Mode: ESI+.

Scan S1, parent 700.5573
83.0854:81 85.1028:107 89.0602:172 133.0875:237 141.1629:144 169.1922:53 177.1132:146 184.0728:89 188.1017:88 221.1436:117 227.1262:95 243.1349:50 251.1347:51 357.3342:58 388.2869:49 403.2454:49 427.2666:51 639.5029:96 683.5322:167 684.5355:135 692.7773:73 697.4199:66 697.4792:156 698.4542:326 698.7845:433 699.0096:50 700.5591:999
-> Ion formula probably C36H78NO11+. This scan alone may not settle the call. It comes off at 7.7 min.

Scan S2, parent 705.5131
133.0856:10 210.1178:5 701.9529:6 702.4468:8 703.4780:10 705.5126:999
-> Ion formula probably C36H74NaO11+. Another ion of the same compound would help confirm this. It comes off at 7.7 min.

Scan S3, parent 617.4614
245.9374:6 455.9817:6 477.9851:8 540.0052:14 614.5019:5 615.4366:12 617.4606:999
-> Ion formula probably C32H66NaO9+. Another ion of the same compound would help confirm this. It comes off at 7.7 min.

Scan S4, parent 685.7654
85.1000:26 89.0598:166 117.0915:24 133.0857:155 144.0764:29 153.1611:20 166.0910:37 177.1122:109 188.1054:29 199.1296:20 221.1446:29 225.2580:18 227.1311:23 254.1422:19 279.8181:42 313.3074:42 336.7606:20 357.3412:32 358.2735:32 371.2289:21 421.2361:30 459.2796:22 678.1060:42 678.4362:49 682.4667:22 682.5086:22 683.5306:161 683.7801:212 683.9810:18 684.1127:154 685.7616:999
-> Small ions: 144.0764 C5H10N3O2+, 117.0915 C6H13O2+, 89.0598 C4H9O2+. Commonly read as 89.0598 (polyethylene glycol unit), though other structures fit. It comes off at 7.7 min.

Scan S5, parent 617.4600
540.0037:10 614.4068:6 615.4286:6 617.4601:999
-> Ion formula probably C32H66NaO9+. Another ion of the same compound would help confirm this. It comes off at 7.7 min.

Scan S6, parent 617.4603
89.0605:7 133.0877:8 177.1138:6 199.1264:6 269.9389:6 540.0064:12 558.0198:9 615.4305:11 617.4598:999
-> Ion formula probably C32H66NaO9+. It comes off at 7.7 min.

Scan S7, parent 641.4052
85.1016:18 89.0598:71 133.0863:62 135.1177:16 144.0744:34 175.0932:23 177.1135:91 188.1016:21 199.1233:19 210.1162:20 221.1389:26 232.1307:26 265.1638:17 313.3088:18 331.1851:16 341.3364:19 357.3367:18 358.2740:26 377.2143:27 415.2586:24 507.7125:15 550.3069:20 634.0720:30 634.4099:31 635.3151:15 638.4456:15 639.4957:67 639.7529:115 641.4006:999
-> Ion formula probably C36H58NaO8+. This scan alone may not settle the call. It comes off at 7.7 min.

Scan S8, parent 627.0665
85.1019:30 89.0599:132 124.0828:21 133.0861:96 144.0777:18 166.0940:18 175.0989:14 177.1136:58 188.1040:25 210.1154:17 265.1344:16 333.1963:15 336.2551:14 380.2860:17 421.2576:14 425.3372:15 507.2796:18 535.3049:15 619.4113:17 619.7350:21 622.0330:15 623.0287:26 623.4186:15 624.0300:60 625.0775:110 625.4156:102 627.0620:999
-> Small ions: 133.0861 C6H13O3+, 89.0599 C4H9O2+, 85.1019 C6H13+. Commonly read as 133.0861 (polyethylene glycol unit), 89.0599 (polyethylene glycol unit), though other structures fit. It comes off at 7.7 min.
